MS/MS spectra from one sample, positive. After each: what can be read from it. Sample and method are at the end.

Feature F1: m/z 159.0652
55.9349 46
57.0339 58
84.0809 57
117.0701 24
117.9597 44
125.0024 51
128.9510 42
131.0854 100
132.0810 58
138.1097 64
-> Low-mass fragments fit 57.0339 C3H5O+. It comes off at 2.6 min.

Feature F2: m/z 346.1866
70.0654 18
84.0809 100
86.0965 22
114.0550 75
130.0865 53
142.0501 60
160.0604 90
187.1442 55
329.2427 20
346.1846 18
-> Low-mass fragments fit 160.0604 C6H10NO4+, 142.0501 C6H8NO3+, 130.0865 C6H12NO2+, 114.0550 C5H8NO2+, 86.0965 C5H12N+, 84.0809 C5H10N+, 70.0654 C4H8N+. It comes off at 2.6 min.

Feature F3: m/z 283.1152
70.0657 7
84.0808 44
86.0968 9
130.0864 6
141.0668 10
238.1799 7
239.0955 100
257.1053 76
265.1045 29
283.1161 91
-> Mass differences fit H2O to 265.1045. Low-mass fragments fit 130.0864 C6H12NO2+, 86.0968 C5H12N+, 84.0808 C5H10N+, 70.0657 C4H8N+. It comes off at 2.7 min.

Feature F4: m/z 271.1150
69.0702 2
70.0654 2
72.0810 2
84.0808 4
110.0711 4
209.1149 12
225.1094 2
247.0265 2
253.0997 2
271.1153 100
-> Ranked ion formulas (unconfirmed): C9H15N6O4+ (73% of fragment height). Mass differences fit CH2O2 to 225.1094. Low-mass fragments fit 110.0711 C5H8N3+, 84.0808 C5H10N+, 72.0810 C4H10N+, 70.0654 C4H8N+, 69.0702 C5H9+. It comes off at 2.7 min.

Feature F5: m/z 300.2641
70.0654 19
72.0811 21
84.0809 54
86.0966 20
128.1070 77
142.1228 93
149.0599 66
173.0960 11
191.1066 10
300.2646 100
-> Ranked ion formulas (unconfirmed): C16H34N3O2+ (83% of fragment height). Low-mass fragments fit 142.1228 C8H16NO+, 128.1070 C7H14NO+, 86.0966 C5H12N+, 84.0809 C5H10N+, 72.0811 C4H10N+, 70.0654 C4H8N+. It comes off at 2.6 min.

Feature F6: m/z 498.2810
70.0654 3 C4H8N+
84.0808 9 C5H10N+
86.0966 2 C5H12N+
110.0713 35 C5H8N3+
112.0869 4 C5H10N3+
120.0801 3 C8H10N+
156.0769 27 C6H10N3O2+
255.0639 3
452.2774 17
498.2808 100 precursor
-> Best ion formula, uncertain: C24H40N3O8+. This scan alone may not settle the call. It comes off at 2.6 min.

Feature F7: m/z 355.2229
70.0653 9 C4H8N+
82.0652 83 C5H8N+
84.0808 100 C5H10N+
98.0598 12 C5H8NO+
130.0863 25 C6H12NO2+
208.1330 9 C12H18NO2+
274.1813 11
291.2065 31 C17H27N2O2+ loss of CH2O2 + H2O
309.2167 36 C17H29N2O3+ loss of CH2O2
355.2231 74 precursor
-> Best ion formula, uncertain: C18H31N2O5+. This scan alone may not settle the call. It comes off at 2.6 min.

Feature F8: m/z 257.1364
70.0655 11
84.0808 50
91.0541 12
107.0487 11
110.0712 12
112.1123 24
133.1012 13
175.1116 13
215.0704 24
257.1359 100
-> Best ion formula, uncertain: C16H18NO2+. The selected precursor is its M+1 isotope peak. It comes off at 2.6 min.

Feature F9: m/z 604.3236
70.0654 14 C4H8N+
84.0808 34 C5H10N+
86.0963 8 C5H12N+
107.0494 14 C7H7O+
150.0912 37 C9H12NO+
180.1015 27 C10H14NO2+
198.1132 7 C10H16NO3+
206.1177 100 C12H16NO2+
520.2822 20 C30H38N3O5+ loss of CH8O4
550.2920 7 C31H40N3O6+ loss of 3 H2O
-> Best ion formula, uncertain: C31H46N3O9+. It comes off at 2.8 min.
Candidates for C31H45N3O9 [M+H]+, with the chance of each: O=C(CCc1ccc(O)cc1)NCCCN(CCCCNCC(=O)C(O)C(O)C(O)CO)C(=O)CCc1ccc(O)cc1 (in silico) 14%; not listed 86%

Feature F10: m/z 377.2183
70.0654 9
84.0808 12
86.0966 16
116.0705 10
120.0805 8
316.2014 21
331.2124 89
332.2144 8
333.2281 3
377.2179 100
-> Ranked ion formulas (unconfirmed): C19H29N4O4+ (85% of fragment height). The first would be C19H28N4O4 as [M+H]+. If C19H29N4O4+: fragments: 331.2124 C18H27N4O2+, 316.2014 C18H26N3O2+, 120.0805 C8H10N+, 116.0705 C5H10NO2+, 86.0966 C5H12N+, 84.0808 C5H10N+, 70.0654 C4H8N+. Mass differences fit CH2O2 to 331.2124. It comes off at 2.8 min.

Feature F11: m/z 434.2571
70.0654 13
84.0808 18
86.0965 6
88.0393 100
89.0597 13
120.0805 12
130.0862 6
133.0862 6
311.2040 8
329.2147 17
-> Ranked ion formulas (unconfirmed): C21H40NO6S+ (81% of fragment height). Low-mass fragments fit 133.0862 C6H13O3+, 130.0862 C6H12NO2+, 120.0805 C8H10N+, 89.0597 C4H9O2+, 88.0393 C3H6NO2+, 86.0965 C5H12N+, 84.0808 C5H10N+, 70.0654 C4H8N+. It comes off at 2.6 min.

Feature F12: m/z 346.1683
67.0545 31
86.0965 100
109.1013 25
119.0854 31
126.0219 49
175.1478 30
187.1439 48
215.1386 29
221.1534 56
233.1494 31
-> Low-mass fragments fit 119.0854 C9H11+, 109.1013 C8H13+, 86.0965 C5H12N+, 67.0545 C5H7+. It comes off at 2.8 min.

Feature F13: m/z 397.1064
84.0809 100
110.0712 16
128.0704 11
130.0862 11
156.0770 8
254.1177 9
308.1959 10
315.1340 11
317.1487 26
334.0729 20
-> Ranked ion formulas (unconfirmed): C17H21N2O7S+ (72% of fragment height). Low-mass fragments fit 156.0770 C6H10N3O2+, 130.0862 C6H12NO2+, 128.0704 C6H10NO2+, 110.0712 C5H8N3+, 84.0809 C5H10N+. It comes off at 2.8 min.

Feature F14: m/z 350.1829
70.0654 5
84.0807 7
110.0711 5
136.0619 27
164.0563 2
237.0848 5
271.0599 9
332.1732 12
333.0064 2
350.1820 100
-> Mass differences fit H2O to 332.1732. Low-mass fragments fit 136.0619 C5H6N5+, 110.0711 C5H8N3+, 84.0807 C5H10N+, 70.0654 C4H8N+. It comes off at 2.7 min.

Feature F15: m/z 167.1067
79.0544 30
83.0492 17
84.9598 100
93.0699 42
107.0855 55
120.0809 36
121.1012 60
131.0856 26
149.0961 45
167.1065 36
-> Mass differences fit H2O to 149.0961, 2 H2O to 131.0856, CH2O2 to 121.1012, C2H4O2 to 107.0855. Low-mass fragments fit 149.0961 C10H13O+, 121.1012 C9H13+, 120.0809 C8H10N+, 107.0855 C8H11+, 93.0699 C7H9+, 83.0492 C5H7O+, 79.0544 C6H7+. It comes off at 2.7 min.

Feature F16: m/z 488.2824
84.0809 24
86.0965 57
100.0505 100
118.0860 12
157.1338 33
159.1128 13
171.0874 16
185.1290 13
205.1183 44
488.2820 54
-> Low-mass fragments fit 171.0874 C6H11N4O2+, 159.1128 C7H15N2O2+, 157.1338 C8H17N2O+, 118.0860 C5H12NO2+, 100.0505 C3H6N3O+, 86.0965 C5H12N+, 84.0809 C5H10N+. It comes off at 2.8 min.

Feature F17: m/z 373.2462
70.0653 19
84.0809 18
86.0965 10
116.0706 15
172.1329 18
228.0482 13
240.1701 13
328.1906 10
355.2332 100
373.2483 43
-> Best ion formula, uncertain: C22H33N2O3+. It comes off at 2.6 min.

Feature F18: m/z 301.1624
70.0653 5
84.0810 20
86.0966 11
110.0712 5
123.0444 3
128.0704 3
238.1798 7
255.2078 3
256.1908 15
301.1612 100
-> Low-mass fragments fit 128.0704 C6H10NO2+, 110.0712 C5H8N3+, 86.0966 C5H12N+, 84.0810 C5H10N+, 70.0653 C4H8N+. It comes off at 2.8 min.

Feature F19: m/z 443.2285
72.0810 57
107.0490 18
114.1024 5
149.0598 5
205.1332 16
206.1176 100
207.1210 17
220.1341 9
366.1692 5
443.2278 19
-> Ranked ion formulas (unconfirmed): C23H31N4O5+ (92% of fragment height). The first would be C23H30N4O5 as [M+H]+. If C23H31N4O5+: main product ions: 366.1692 C22H24NO4+, 206.1176 C12H16NO2+, 205.1332 C12H17N2O+, 149.0598 C9H9O2+, 114.1024 C5H12N3+, 107.0490 C7H7O+, 72.0810 C4H10N+. It comes off at 2.8 min.

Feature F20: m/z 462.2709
70.0654 41 C4H8N+
84.0809 16 C5H10N+
86.0966 13 C5H12N+
112.0867 11 C5H10N3+
329.2342 26 C19H29N4O+
374.2548 40 C20H32N5O2+ loss of C3H4O3
416.2658 15 C22H34N5O3+ loss of CH2O2
417.2505 11 C22H33N4O4+ loss of CH3NO
420.2603 13 C21H34N5O4+ loss of C2H2O
462.2715 100 precursor
-> Best ion formula, uncertain: C23H36N5O5+. This scan alone may not settle the call. It comes off at 2.6 min.

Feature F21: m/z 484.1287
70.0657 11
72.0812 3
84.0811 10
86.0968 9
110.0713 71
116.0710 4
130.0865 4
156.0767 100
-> Low-mass fragments fit 156.0767 C6H10N3O2+, 110.0713 C5H8N3+, 86.0968 C5H12N+, 84.0811 C5H10N+, 70.0657 C4H8N+. It comes off at 2.8 min.

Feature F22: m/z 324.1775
72.0810 7 C4H10N+
84.0808 35 C5H10N+
86.0965 7 C5H12N+
181.0970 13
189.0914 7 C12H13O2+
194.1541 7 C12H20NO+
224.1263 6 C10H19NNaO3+
306.0746 8
306.1690 6
324.1789 100 precursor
-> Best ion formula, uncertain: C15H27NNaO5+. This scan alone may not settle the call. It comes off at 2.6 min.

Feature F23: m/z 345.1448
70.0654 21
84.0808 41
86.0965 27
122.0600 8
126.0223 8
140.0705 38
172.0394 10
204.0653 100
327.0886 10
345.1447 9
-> Ranked ion formulas (unconfirmed): C18H21N2O5+ (78% of fragment height). Low-mass fragments fit 140.0705 C7H10NO2+, 122.0600 C7H8NO+, 86.0965 C5H12N+, 84.0808 C5H10N+, 70.0654 C4H8N+. It comes off at 2.6 min.

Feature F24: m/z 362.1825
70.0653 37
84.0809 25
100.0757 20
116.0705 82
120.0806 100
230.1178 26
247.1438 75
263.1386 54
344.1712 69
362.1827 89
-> Mass differences fit H2O to 344.1712. Low-mass fragments fit 120.0806 C8H10N+, 116.0705 C5H10NO2+, 100.0757 C5H10NO+, 84.0809 C5H10N+, 70.0653 C4H8N+. It comes off at 2.7 min.

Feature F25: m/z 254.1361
70.0655 8 C4H8N+
81.0699 7 C6H9+
84.0809 20 C5H10N+
95.0854 8 C7H11+
98.0593 5 C5H8NO+
110.0711 18
119.0859 5 C9H11+
133.0320 6
236.0371 30
254.1357 100 precursor
-> Ion C11H21NNaO4+, likely [M+Na]+ of C11H21NO4; structure open. Likely class: Carboxylic acids and derivatives. Another ion of the same compound would help confirm this. It comes off at 2.6 min.

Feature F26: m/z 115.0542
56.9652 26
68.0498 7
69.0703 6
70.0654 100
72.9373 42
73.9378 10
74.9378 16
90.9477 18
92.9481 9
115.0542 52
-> Unknown. It comes off at 2.7 min.

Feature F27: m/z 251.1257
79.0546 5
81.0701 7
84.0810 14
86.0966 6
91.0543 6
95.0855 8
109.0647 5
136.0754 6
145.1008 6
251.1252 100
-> Low-mass fragments fit 145.1008 C11H13+, 109.0647 C7H9O+, 95.0855 C7H11+, 86.0966 C5H12N+, 84.0810 C5H10N+, 81.0701 C6H9+, 79.0546 C6H7+. It comes off at 2.7 min.

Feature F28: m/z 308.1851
55.0546 8 C4H7+
83.0493 3 C5H7O+
84.0808 3 C5H10N+
86.0965 3 C5H12N+
101.0597 11 C5H9O2+
136.0616 1
177.0547 1 C10H9O3+
190.1225 21 C12H16NO+
208.1332 23 C12H18NO2+
308.1852 100 precursor
-> Best ion formula, uncertain: C17H26NO4+. It comes off at 2.6 min.

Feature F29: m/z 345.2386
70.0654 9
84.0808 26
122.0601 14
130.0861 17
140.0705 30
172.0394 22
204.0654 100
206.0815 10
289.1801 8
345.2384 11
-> Best ion formula, uncertain: C17H33N2O5+. This scan alone may not settle the call. It comes off at 2.6 min.

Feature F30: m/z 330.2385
70.0655 13 C4H8N+
72.0810 100 C4H10N+
84.0808 36 C5H10N+
86.0965 29 C5H12N+
130.0864 8 C6H12NO2+
171.1490 62 C9H19N2O+
190.0494 7
199.1444 20 C10H19N2O2+
268.0963 19
311.2077 10
-> Ion C16H32N3O4+, likely [M+H]+ of C16H31N3O4; structure open. It comes off at 2.6 min.
Candidates for C16H31N3O4 [M+H]+, with the chance of each: Val-Val-Leu, CC(C)CC(NC(=O)C(NC(=O)C(N)C(C)C)C(C)C)C(=O)O 29%; Val-Val-Ile, CCC(C)C(NC(=O)C(NC(=O)C(N)C(C)C)C(C)C)C(=O)O 18%; not listed 53%

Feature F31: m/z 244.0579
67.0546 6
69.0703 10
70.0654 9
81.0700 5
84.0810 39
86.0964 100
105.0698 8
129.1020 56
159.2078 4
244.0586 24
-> Best ion formula, uncertain: C11H11NNaO4+. Another ion of the same compound would help confirm this. Some main peaks are unassigned, so the spectrum may be mixed. It comes off at 2.8 min.

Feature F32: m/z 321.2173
70.0656 7 C4H8N+
84.0807 26 C5H10N+
86.0969 10 C5H12N+
126.0918 5 C7H12NO+
130.0863 15 C6H12NO2+
150.1279 19 C10H16N+
239.0600 5
281.0712 3
299.0804 15
321.2166 100 precursor
-> Best ion formula, uncertain: C18H29N2O3+. Another ion of the same compound would help confirm this. It comes off at 2.7 min.

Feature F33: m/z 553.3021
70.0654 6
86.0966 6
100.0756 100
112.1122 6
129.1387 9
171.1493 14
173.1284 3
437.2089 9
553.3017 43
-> Low-mass fragments fit 171.1493 C9H19N2O+, 129.1387 C7H17N2+, 112.1122 C7H14N+, 100.0756 C5H10NO+, 86.0966 C5H12N+, 70.0654 C4H8N+. It comes off at 2.7 min.

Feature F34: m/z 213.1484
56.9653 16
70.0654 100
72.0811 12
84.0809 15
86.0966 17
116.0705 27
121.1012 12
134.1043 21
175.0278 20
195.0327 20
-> Low-mass fragments fit 121.1012 C9H13+. It comes off at 2.7 min.

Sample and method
Sample origin: Mus musculus
Instrument: Q Exactive
Latitude and longitude as deposited: 42.06 N, 87.67 W
Method: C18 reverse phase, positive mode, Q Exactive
Treatment: BBS (control)
Material: stool
Sleep: ad libitum
Extract: methanol-water (1:1)
Time: post stress
Strain: C57BL/6N
Dataset: ONR Primary - Stool
Repository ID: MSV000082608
